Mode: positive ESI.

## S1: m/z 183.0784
95.0499 8 C6H7O+ (H9O3P lost)
98.9849 100 H4O4P+ (C6H12 lost)
113.9643 7
123.0446 10
123.0811 6
127.0160 31 C2H8O4P+ (C4H8 lost)
131.9747 6
155.0471 11 C4H12O4P+ (C2H4 lost)
165.1031 5
166.0865 7
Assignment: Tentatively Triethyl phosphate, CCOP(=O)(OCC)OCC (C6H15O4P, [M+H]+). This spectrum alone may not be enough to confirm it. Retention 704 s.
Ranked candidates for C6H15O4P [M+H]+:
  Triethyl phosphate, CCOP(=O)(OCC)OCC (68%)
  something else (32%)

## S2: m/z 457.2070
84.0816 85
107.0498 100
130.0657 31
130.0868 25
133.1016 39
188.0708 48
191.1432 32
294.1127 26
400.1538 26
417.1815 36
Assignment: Neutral losses: C12H20O10 to 133.1016. Fragments with one fitting formula: 133.1016 C10H13+, 130.0868 C6H12NO2+, 130.0657 C9H8N+, 107.0498 C7H7O+, 84.0816 C5H10N+. No formula scored well. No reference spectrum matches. Retention 704 s.

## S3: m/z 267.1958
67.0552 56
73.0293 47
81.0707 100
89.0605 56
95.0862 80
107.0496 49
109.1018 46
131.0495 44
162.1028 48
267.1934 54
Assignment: Fragments with one fitting formula: 109.1018 C8H13+, 107.0496 C7H7O+, 95.0862 C7H11+, 89.0605 C4H9O2+, 81.0707 C6H9+. No formula scored well. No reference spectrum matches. Retention 704 s.

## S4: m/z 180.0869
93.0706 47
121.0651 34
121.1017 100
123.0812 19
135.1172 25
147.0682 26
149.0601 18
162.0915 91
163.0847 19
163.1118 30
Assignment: Composition C6H14NO5+; not identified further. This ion alone may not settle the call. Much of the strong signal is not assigned to this ion. Retention 705 s.

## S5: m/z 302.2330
67.0551 47 C5H7+
81.0706 53 C6H9+
95.0863 68 C7H11+
109.1018 40 C8H13+
165.0703 47
183.0810 46
211.0760 100
239.0710 69
239.1647 46 C14H23O3+ (C2H9NO lost)
271.0975 60
Assignment: Tentative composition C16H32NO4+. Retention 705 s.

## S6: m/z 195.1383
81.0707 75 C6H9+
89.0604 60
93.0706 70 C7H9+
95.0863 48 C7H11+
107.0499 44 C7H7O+ (C5H12O lost)
107.0863 43 C8H11+ (C4H8O2 lost)
135.1173 57 C10H15+ (C2H4O2 lost)
145.0289 64
177.0548 100
178.0865 64
Assignment: Composition C12H19O2+; not identified further. Retention 705 s.

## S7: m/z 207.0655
84.9604 68
91.0549 42 C7H7+
102.9708 27
119.0497 54 C8H7O+ (C3H4O3 lost)
120.9813 25
143.9971 33
147.0444 52 C9H7O2+ (C2H4O2 lost)
164.0470 24 C9H8O3+•
175.0395 49 C10H7O3+ (CH4O lost)
207.0653 100 precursor
Assignment: Composition C11H11O4+; not identified further. Retention 705 s.

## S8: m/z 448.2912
74.0608 59 C3H8NO+
93.0703 16 C7H9+
102.0556 45 C4H8NO2+
107.0495 17 C7H7O+
120.0661 100 C4H10NO3+
125.0962 17 C8H13O+
137.0600 19 C8H9O2+
394.2595 47
412.2718 33 C22H38NO6+ (2 H2O lost)
430.2822 24 C22H40NO7+ (H2O lost)
Assignment: Likely formula C22H41NO8 ([M+H]+, ion C22H42NO8+). Retention 706 s.

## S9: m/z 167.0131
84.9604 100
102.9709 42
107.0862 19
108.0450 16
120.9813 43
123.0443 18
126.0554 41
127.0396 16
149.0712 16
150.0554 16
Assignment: No formula scored well. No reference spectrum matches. Retention 707 s.

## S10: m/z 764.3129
131.0498 28 C9H7O+
137.0602 60 C8H9O2+
151.0393 79 C8H7O3+
153.0554 28 C8H9O3+
181.0503 24 C9H9O4+
191.0707 88 C11H11O3+
307.0967 26
339.1238 35 C20H19O5+
369.1339 48
387.1450 100 C21H23O7+
Assignment: Tentatively COc1cc(C2OC(c3cc(OC)c(OC(CO)C(O)c4ccc(OC5OC(CO)C(O)C(O)C5O)c(OC)c4)c(OC)c3)C3COCC23)ccc1O or a related isomer (C37H46O16, [M+NH4]+). Likely class: Lignan glycosides. Retention 707 s.

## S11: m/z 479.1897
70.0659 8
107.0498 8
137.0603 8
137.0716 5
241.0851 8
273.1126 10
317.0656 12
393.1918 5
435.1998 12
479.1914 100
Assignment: Fragments with one fitting formula: 137.0716 C7H9N2O+, 137.0603 C8H9O2+, 107.0498 C7H7O+. No formula scored well. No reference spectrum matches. Retention 707 s.

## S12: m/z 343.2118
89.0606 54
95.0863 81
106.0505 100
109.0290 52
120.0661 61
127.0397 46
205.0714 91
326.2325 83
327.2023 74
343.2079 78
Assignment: Fragments with one fitting formula: 127.0397 C6H7O3+, 120.0661 C4H10NO3+, 109.0290 C6H5O2+, 106.0505 C3H8NO3+, 95.0863 C7H11+, 89.0606 C4H9O2+. No formula scored well. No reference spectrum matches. Retention 708 s.

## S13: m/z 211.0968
81.0706 30 C6H9+
95.0862 43 C7H11+
98.0607 52
105.0341 86 C7H5O+
107.0862 34 C8H11+
109.1018 81 C8H13+
135.1172 56
149.0602 100 C9H9O2+ (C2H6O2 lost)
167.1072 44 C10H15O2+ (CO2 lost)
194.0815 47
Assignment: Tentatively 2-(2-Hydroxyethoxy)ethyl benzoate, O=C(OCCOCCO)c1ccccc1 (C11H14O4, [M+H]+). Likely class: Benzene and substituted derivatives. Retention 709 s.
Ranked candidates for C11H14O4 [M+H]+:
  2-(2-Hydroxyethoxy)ethyl benzoate, O=C(OCCOCCO)c1ccccc1 (61%)
  something else (39%)

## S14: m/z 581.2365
111.0423 3 C4H8NaO2+
159.0421 18 C8H8NaO2+
160.0463 2
369.1328 1 C19H22NaO6+
384.1556 5 C20H25NaO6+•
385.1605 1
581.2376 100 precursor
Assignment: Tentatively COc1cc(CC(CO)C(CO)Cc2ccc(OC(CO)C(O)c3ccc(O)c(OC)c3)c(OC)c2)ccc1O (C30H38O10, [M+Na]+). Likely class: Dibenzylbutane lignans. Retention 709 s.
Ranked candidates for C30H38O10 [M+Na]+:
  COc1cc(CC(CO)C(CO)Cc2ccc(OC(CO)C(O)c3ccc(O)c(OC)c3)c(OC)c2)ccc1O (52%)
  something else (48%)

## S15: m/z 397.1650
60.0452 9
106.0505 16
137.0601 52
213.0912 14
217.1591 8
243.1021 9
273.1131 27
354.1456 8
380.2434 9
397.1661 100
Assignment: Fragments with one fitting formula: 106.0505 C3H8NO3+. No formula scored well. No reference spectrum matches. Retention 709 s.

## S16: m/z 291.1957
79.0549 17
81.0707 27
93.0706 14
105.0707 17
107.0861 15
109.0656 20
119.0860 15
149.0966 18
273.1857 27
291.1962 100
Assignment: Neutral losses: H2O to 273.1857. Fragments with one fitting formula: 149.0966 C10H13O+, 119.0860 C9H11+, 109.0656 C7H9O+, 107.0861 C8H11+, 105.0707 C8H9+, 93.0706 C7H9+, 81.0707 C6H9+, 79.0549 C6H7+. No formula scored well. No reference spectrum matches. Retention 710 s.

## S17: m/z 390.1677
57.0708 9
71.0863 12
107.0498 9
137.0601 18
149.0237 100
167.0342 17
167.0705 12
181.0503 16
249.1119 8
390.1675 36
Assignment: Fragments with one fitting formula: 149.0237 C8H5O3+, 107.0498 C7H7O+, 71.0863 C5H11+. No formula scored well. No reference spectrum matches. Retention 710 s.

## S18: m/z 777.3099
107.0498 96 C7H7O+
159.0421 36 C8H8NaO2+
175.0371 16 C8H8NaO3+
213.0913 7 C14H13O2+
384.1562 7
397.1629 12
777.3126 100 precursor
Assignment: Tentative composition C40H50NaO14+. Retention 710 s.
Ranked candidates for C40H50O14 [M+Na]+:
  COc1cc(C(O)C(CO)Oc2ccc(CC(CO)C(CO)Cc3ccc(OC(CO)C(O)c4ccc(O)c(OC)c4)c(OC)c3)cc2OC)ccc1O (6%)
  COc1cc(CC(CO)C(CO)Cc2ccc(OC(CO)C(O)c3ccc(OC(CO)C(O)c4ccc(O)c(OC)c4)c(OC)c3)c(OC)c2)ccc1O (in silico) (5%)
  COc1cc(CC(O)(CO)C(CO)Cc2ccc(O)c(OCOc3ccc(CC(CO)C(O)(CO)Cc4ccc(O)c(OC)c4)cc3OC)c2)ccc1O (4%)
  something else (85%)

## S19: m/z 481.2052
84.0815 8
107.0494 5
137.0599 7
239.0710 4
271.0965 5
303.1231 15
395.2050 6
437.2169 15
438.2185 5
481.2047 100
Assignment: Neutral losses: CO2 to 437.2169, C3H2O3 to 395.2050. Fragments with one fitting formula: 107.0494 C7H7O+, 84.0815 C5H10N+. No formula scored well. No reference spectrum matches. Retention 710 s.

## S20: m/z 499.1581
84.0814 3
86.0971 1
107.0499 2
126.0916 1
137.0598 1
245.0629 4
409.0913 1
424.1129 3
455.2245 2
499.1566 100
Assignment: Fragments with one fitting formula: 126.0916 C7H12NO+, 107.0499 C7H7O+, 86.0971 C5H12N+, 84.0814 C5H10N+. No formula scored well. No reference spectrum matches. Retention 710 s.

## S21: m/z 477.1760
140.0473 19 C7H8O3+•
155.0708 33 C8H11O3+
167.0708 90 C9H11O3+
201.0552 31 C12H9O3+
219.0656 24 C12H11O4+
231.0655 18 C13H11O4+
355.1185 47 C20H19O6+
373.1290 100 C20H21O7+
374.1333 25
447.1666 28 C23H27O9+ (CH2O lost)
Assignment: Likely formula C24H28O10 ([M+H]+, ion C24H29O10+). Retention 711 s.
Ranked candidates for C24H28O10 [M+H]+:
  COc1cc(C2Oc3c(OC)cc(C=CC(=O)O)cc3C2CO)cc(OC)c1OC(CO)CO (in silico) (13%)
  something else (87%)

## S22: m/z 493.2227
107.0496 8 C7H7O+
121.0653 7 C8H9O+
131.0502 8 C9H7O+
137.0601 100 C8H9O2+
138.0637 8
151.0756 23 C9H11O2+
161.0594 7
163.0757 12 C10H11O2+
201.0549 10 C12H9O3+
287.1287 21 C17H19O4+
Assignment: Likely formula C29H32O7 ([M+H]+, ion C29H33O7+). Retention 711 s.

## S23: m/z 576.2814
73.0291 23 C3H5O2+
107.0499 40 C7H7O+
137.0601 100 C8H9O2+
163.0756 19 C10H11O2+
164.0708 50 C9H10NO2+
165.0744 25
177.0547 25 C10H9O3+
307.1660 31
308.1695 37
314.1380 18 C15H22O7+•
Assignment: Tentative composition C30H42NO10+. Retention 711 s.

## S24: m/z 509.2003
107.0498 60 C7H7O+
355.1373 6 C15H24NaO8+
509.2011 100 precursor
Assignment: Likely formula C23H34O11 ([M+Na]+, ion C23H34NaO11+). This ion alone may not settle the call. Retention 712 s.

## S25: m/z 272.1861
79.0550 38 C6H7+
81.0707 67 C6H9+
95.0862 49 C7H11+
107.0861 41 C8H11+
125.0966 73 C8H13O+
173.1329 40 C13H17+ (CH9NO4 lost)
219.1386 78 C14H19O2+ (2 H2O + NH3 lost)
237.1486 73
255.1579 63
256.1451 100
Assignment: Likely formula C14H22O4 ([M+NH4]+, ion C14H26NO4+). Retention 713 s.

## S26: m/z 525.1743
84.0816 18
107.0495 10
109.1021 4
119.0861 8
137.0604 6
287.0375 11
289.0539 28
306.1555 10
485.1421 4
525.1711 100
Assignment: Fragments with one fitting formula: 137.0604 C8H9O2+, 119.0861 C9H11+, 109.1021 C8H13+, 107.0495 C7H7O+, 84.0816 C5H10N+. No formula scored well. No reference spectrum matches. Retention 713 s.

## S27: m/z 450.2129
70.0660 26
106.0418 14 C7H6O+•
121.0651 24 C8H9O+
137.0600 16 C8H9O2+
149.0600 28 C9H9O2+
153.0911 14 C9H13O2+
177.0553 26 C10H9O3+
181.0862 15 C10H13O3+
209.0813 100 C11H13O4+
210.0851 15
Assignment: Tentative composition C23H32NO8+. Retention 714 s.

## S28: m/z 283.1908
67.0551 26 C5H7+
81.0707 41 C6H9+
89.0604 80
91.0549 26 C7H7+
93.0706 30 C7H9+
95.0861 35 C7H11+
114.9619 100
133.0865 39
147.0446 26 C9H7O2+
265.1801 34
Assignment: Likely formula C16H26O4 ([M+H]+, ion C16H27O4+). Retention 714 s.

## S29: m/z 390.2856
57.0708 7 C4H9+
70.0660 17
71.0863 14 C5H11+
137.0600 4 C8H9O2+
149.0237 100 C8H5O3+
167.0343 16 C8H7O4+
167.0707 5 C9H11O3+
372.1560 4
Assignment: Tentative composition C20H40NO6+. This spectrum alone may not be enough to confirm it. Retention 714 s.

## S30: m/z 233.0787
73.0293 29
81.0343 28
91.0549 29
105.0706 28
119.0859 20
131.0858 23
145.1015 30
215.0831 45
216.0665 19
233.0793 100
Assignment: Composition C11H14NaO4+; not identified further. This ion alone may not settle the call. Retention 715 s.

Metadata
Species: Cyrtopodium glutiniferum
MS platform: Q Exactive Plus
Preparation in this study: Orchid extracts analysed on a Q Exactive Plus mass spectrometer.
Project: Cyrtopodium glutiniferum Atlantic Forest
